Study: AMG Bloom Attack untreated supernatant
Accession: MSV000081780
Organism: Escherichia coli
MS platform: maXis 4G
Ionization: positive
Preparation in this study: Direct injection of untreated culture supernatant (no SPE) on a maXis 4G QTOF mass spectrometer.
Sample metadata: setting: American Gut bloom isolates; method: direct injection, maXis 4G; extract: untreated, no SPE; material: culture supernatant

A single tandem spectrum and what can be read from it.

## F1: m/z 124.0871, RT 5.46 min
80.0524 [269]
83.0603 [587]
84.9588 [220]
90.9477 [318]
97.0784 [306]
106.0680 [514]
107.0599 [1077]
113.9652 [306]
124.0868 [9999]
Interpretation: The ion is C6H10N3+.
